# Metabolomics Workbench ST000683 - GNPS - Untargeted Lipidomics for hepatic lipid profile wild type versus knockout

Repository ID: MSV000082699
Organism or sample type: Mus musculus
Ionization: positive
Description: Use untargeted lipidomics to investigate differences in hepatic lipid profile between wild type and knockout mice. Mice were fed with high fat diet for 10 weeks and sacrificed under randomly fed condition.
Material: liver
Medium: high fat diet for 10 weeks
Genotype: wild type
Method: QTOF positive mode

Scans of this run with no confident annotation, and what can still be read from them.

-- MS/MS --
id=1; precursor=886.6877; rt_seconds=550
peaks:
[277.217,16%] <C18H29O2+>
[573.487,22%] <C37H65O4+>
[575.502,48%] <C37H67O4+>
[587.467,28%] <C37H63O5+>
[589.482,50%] <C37H65O5+>
[591.498,6%] <C37H67O5+>
[599.503,9%] <C39H67O4+>
[601.518,9%] <C39H69O4+>
[613.483,49%] <C39H65O5+>
[615.497,42%] <C39H67O5+>
[851.711,14%]
[869.721,100%]
-> Ion formula probably C57H92NO6+.

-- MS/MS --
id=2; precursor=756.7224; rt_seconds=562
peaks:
[184.074,3%]
[262.252,4%] <C18H32N+>
[264.269,17%] <C18H34N+>
[280.265,1%] <C18H34NO+>
[500.485,3%] <C34H62NO+>
[502.497,12%] <C34H64NO+>
[756.720,100%] <C50H94NO3+ (precursor)>
-> Ion formula probably C50H94NO3+. This ion alone may not settle the call.

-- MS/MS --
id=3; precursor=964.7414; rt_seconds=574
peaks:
[88.114,9%]
[309.223,4%] <C22H29O+>
[311.242,6%]
[313.272,5%] <C19H37O3+>
[339.290,7%] <C21H39O3+>
[370.276,4%] <C24H36NO2+>
[575.502,12%] <C37H67O4+>
[577.519,34%] <C37H69O4+>
[599.499,5%]
[601.517,77%] <C39H69O4+>
[602.522,7%]
[603.533,81%] <C39H71O4+>
[617.510,7%] <C46H65+>
[619.473,40%] <C41H63O4+>
[621.486,22%] <C41H65O4+>
[625.518,9%] <C41H69O4+>
[627.535,12%] <C41H71O4+>
[639.498,6%] <C41H67O5+>
[641.509,6%] <C48H65+>
[643.522,6%] <C48H67+>
[647.503,7%] <C43H67O4+>
[649.519,9%] <C43H69O4+>
[651.535,8%] <C43H71O4+>
[663.496,8%] <C43H67O5+>
[665.512,48%] <C43H69O5+>
[667.530,10%] <C43H71O5+>
[691.529,21%] <C45H71O5+>
[693.486,7%] <C47H65O4+>
[859.772,11%]
[929.752,43%]
[947.766,100%]
[961.704,4%]
-> Ion formula probably C63H98NO6+.

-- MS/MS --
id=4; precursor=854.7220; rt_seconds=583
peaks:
[259.206,1%] <C18H27O+>
[262.252,2%] <C18H32N+>
[264.267,2%]
[337.274,2%] <C21H37O3+>
[521.451,1%]
[533.452,5%]
[535.476,1%]
[547.470,1%] <C35H63O4+>
[550.553,1%] <C36H72NO2+>
[555.438,1%] <C36H59O4+>
[556.542,1%]
[557.456,9%] <C36H61O4+>
[559.469,9%]
[561.485,13%] <C36H65O4+>
[569.456,3%] <C37H61O4+>
[571.470,2%] <C37H63O4+>
[573.485,6%] <C37H65O4+>
[575.502,1%] <C37H67O4+>
[580.544,1%] <C40H70NO+>
[581.455,2%] <C38H61O4+>
[582.561,1%] <C40H72NO+>
[583.470,6%] <C38H63O4+>
[585.483,1%]
[587.502,6%] <C38H67O4+>
[595.469,7%] <C39H63O4+>
[597.485,5%] <C39H65O4+>
[599.501,2%] <C39H67O4+>
[609.486,1%] <C40H65O4+>
[623.502,1%] <C41H67O4+>
[819.675,2%]
[836.780,23%]
[837.687,15%]
[854.719,100%] <C54H96NO6+ (precursor)>
-> Composition C54H96NO6+; not identified further. Likely class: Glycerolipids.

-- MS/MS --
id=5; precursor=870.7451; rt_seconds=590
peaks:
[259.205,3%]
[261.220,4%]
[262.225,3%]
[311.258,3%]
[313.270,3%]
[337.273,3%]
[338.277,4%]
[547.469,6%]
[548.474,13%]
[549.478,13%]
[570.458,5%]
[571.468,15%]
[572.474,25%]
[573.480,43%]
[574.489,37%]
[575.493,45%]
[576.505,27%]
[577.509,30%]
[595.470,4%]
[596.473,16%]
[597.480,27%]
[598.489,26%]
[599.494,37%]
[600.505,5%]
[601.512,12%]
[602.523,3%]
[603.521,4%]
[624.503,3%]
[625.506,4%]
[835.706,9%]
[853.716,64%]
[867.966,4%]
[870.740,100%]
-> Composition C55H98NO6+; not identified further. Likely class: Glycerolipids. The selected precursor is its M+2 isotope peak.

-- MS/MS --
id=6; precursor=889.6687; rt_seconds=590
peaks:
[88.114,100%]
[89.117,10%]
[264.267,9%]
[265.270,8%]
[552.504,7%]
[560.568,6%]
[573.484,8%] <C39H66K+>
[574.490,18%] <C39H67K+•>
[575.502,32%] <C37H67O4+>
[576.503,72%] <C39H69K+•>
[577.512,23%] <C39H70K+>
[578.517,47%] <C39H71K+•>
[589.480,5%] <C37H65O5+>
[590.485,7%]
[592.503,4%]
[601.516,43%]
[602.521,98%] <C41H71K+•>
[603.527,14%] <C41H72K+>
[604.531,44%] <C41H73K+•>
[615.497,9%] <C39H67O5+>
[616.497,14%] <C41H69KO+•>
[629.545,7%] <C43H74K+>
[630.549,11%] <C43H75K+•>
[872.735,30%]
-> Composition C55H94KO6+; not identified further. Likely class: Glycerolipids. This ion alone may not settle the call.

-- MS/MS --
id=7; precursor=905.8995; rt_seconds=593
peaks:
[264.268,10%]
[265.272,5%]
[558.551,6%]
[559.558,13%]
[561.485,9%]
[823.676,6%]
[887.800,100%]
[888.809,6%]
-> Ion formula probably C58H117N2O4+.

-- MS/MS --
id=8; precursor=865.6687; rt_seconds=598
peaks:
[197.078,1%]
[260.236,1%]
[262.253,8%]
[263.255,3%]
[264.267,7%]
[265.276,3%]
[549.478,2%] <C37H66K+>
[551.489,1%]
[552.486,1%]
[559.588,1%]
[576.503,1%]
[577.517,9%] <C37H69O4+>
[578.518,20%] <C39H71K+•>
[579.500,1%] <C36H67O5+>
[580.520,2%]
[583.545,1%] <C40H71O2+>
[584.565,4%]
[585.581,7%] <C37H77O4+>
[586.585,1%]
[592.489,1%]
[609.578,2%]
[610.590,1%]
[611.580,3%] <C42H75O2+>
[613.608,1%] <C41H82K+>
[847.705,2%]
[848.760,3%]
[865.665,100%] <C53H94KO6+ (precursor)>
-> Ion formula probably C53H94KO6+.

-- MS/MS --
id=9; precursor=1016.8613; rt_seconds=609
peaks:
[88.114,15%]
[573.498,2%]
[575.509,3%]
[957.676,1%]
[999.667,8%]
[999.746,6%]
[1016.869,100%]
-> Ion formula probably C66H114NO6+.

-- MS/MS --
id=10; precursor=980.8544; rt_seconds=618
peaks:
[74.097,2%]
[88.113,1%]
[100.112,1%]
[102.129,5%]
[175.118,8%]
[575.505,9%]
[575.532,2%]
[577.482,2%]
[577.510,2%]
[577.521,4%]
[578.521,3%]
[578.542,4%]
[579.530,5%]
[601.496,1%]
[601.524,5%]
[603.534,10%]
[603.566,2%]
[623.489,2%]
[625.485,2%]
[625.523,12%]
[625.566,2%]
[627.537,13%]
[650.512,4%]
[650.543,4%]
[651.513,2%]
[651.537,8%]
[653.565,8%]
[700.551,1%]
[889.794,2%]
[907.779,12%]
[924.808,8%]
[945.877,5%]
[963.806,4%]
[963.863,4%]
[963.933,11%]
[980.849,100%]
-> Mass differences fit C3H9NO2 to 889.794. By mass alone: 100.112 C6H14N+, 88.113 C5H14N+, 74.097 C4H12N+. Formula: undetermined. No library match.

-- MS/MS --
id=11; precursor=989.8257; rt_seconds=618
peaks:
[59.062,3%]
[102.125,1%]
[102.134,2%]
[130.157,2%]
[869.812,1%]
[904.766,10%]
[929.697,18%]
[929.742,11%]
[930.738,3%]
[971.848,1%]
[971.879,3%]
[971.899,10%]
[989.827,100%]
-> Ion formula probably C63H109N2O6+. This ion alone may not settle the call.

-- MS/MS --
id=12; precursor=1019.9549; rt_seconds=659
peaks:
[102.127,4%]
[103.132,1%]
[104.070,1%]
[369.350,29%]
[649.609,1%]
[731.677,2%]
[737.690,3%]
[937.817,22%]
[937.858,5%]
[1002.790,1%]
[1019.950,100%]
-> By mass alone: 104.070 C4H10NO2+, 102.127 C6H16N+. Formula: undetermined. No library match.

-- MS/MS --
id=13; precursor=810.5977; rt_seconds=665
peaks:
[184.073,17%] <C5H15NO4P+>
[750.569,1%]
[793.792,12%]
[810.601,100%] <C46H85NO8P+ (precursor)>
-> C46H85NO8P+; most likely C46H84NO8P as [M+H]+. No structure assigned. Likely class: Glycerophospholipids.

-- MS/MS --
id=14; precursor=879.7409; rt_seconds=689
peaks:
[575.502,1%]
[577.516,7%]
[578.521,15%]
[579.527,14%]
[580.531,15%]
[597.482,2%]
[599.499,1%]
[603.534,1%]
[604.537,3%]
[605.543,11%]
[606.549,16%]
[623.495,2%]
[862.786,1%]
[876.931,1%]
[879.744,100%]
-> Ion formula probably C55H100NaO6+. This spectrum alone may not be enough to confirm it.

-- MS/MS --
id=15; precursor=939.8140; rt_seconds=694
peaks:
[59.063,2%]
[854.736,2%] <C58H96NO3+ loss of CH11NO3>
[857.750,1%] <C57H97N2O3+ loss of C2H10O3>
[879.740,4%] <C57H99O6+ loss of C2H8N2>
[881.753,22%] <C56H99NO6+•>
[939.813,100%] <C59H107N2O6+ (precursor)>
-> Ion formula probably C59H107N2O6+. This ion alone may not settle the call.

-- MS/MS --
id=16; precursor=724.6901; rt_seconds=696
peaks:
[369.351,100%] <C27H45+>
[664.449,7%]
[724.694,30%] <C49H90NO2+ (precursor)>
-> Tentatively the lipid CE 22:1 (C49H86O2, [M+NH4]+).

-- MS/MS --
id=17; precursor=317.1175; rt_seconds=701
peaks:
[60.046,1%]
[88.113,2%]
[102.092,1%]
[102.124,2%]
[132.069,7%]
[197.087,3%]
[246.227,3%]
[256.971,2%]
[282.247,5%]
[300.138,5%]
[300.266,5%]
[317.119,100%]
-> By mass alone: 102.092 C5H12NO+, 88.113 C5H14N+. Formula: undetermined. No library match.
